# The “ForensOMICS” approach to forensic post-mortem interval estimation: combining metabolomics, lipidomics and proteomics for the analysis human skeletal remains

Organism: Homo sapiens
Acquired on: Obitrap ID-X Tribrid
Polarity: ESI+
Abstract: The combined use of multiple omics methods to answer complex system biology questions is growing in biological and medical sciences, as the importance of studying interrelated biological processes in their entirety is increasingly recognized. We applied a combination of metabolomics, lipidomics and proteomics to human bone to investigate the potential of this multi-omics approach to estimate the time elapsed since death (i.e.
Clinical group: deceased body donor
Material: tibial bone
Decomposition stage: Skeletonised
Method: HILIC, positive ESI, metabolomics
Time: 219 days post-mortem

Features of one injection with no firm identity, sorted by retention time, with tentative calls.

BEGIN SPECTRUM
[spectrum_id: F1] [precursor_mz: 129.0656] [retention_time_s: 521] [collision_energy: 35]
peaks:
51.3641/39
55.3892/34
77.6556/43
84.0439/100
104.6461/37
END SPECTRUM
Composition C5H9N2O2+; not identified further. This scan alone may not settle the call. Some main peaks are unassigned, so the spectrum may be mixed.

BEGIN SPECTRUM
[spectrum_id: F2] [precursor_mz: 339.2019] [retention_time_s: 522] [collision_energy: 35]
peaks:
129.1015/78 <C6H13N2O+>
220.1280/60 <C8H18N3O4+ (C8H9N lost)>
242.1488/95 <C11H20N3O3+ (C5H7NO lost)>
330.9311/61
333.3493/70
339.2025/100 <C16H27N4O4+ (precursor)>
END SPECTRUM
C16H27N4O4+; most likely C16H26N4O4 as [M+H]+. No structure assigned. Class: Carboxylic acids and derivatives. This scan alone may not settle the call. Confidence 0.87. The spectrum may be mixed.

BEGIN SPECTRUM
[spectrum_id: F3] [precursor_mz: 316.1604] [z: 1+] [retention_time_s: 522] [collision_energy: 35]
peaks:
60.0440/4 <C2H6NO+>
83.0599/5 <C4H7N2+>
84.0440/100 <C4H6NO+>
101.0705/31 <C4H9N2O+>
128.0813/18 <C5H10N3O+ (C7H12N2O4 lost)>
129.0653/33 <C5H9N2O2+ (C7H13N3O3 lost)>
130.0496/2
143.0809/11 <C6H11N2O2+ (C6H11N3O3 lost)>
146.0918/22 <C5H12N3O2+ (C7H10N2O3 lost)>
171.0758/22 <C7H11N2O3+ (C5H11N3O2 lost)>
240.0970/3
END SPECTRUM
[M+H]+ of C12H21N5O5; probably N2-Acetyl-glutaminyl-glutamamide, CC(=O)NC(CCC(N)=O)C(=O)NC(CCC(N)=O)C(N)=O or a near isomer. Class: Carboxylic acids and derivatives. Confidence 0.78.
Chance of each structure for C12H21N5O5 [M+H]+: 0.78 N2-Acetyl-glutaminyl-glutamamide, CC(=O)NC(CCC(N)=O)C(=O)NC(CCC(N)=O)C(N)=O | 0.22 other

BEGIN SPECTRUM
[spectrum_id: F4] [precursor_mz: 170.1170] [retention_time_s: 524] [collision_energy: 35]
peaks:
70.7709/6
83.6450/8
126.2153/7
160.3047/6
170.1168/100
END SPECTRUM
Composition C9H16NO2+; not identified further. This scan alone may not settle the call.

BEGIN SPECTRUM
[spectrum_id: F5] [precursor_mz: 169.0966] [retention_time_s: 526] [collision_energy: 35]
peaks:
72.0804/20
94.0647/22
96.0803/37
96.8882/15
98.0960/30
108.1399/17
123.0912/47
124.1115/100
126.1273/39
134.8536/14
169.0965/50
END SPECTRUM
C8H13N2O2+; most likely C8H12N2O2 as [M+H]+. No structure assigned. The spectrum may be mixed.

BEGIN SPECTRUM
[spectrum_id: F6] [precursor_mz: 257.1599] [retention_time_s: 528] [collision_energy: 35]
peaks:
57.9610/41
69.8775/41
70.0648/100 <C4H8N+ (C7H13N3O3 lost)>
79.0291/47 <C4H3N2+ (C7H18N2O3 lost)>
127.0863/83 <C6H11N2O+ (C5H10N2O2 lost)>
130.1181/40
141.1164/49
END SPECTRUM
C11H21N4O3+; most likely C11H20N4O3 as [M+H]+. No structure assigned. This scan alone may not settle the call. Confidence 0.92.

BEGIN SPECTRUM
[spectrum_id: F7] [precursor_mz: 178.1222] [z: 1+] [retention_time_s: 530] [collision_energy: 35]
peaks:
51.9742/31
58.0649/50 <C3H8N+ (C8H8O lost)>
83.9019/34
88.0212/28
91.0538/100 <C7H7+ (C4H9NO lost)>
100.9132/31
103.9607/30
119.0485/75 <C8H7O+ (C3H9N lost)>
134.8791/32
178.1221/96 <C11H16NO+ (precursor)>
END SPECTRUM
C11H16NO+; most likely C11H15NO as [M+H]+. No structure assigned. Confidence 0.79.

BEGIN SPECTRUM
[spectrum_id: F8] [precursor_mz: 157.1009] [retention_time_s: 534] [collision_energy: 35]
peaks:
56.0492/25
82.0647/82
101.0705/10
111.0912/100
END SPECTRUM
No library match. No formula scored well. The spectrum may be mixed.
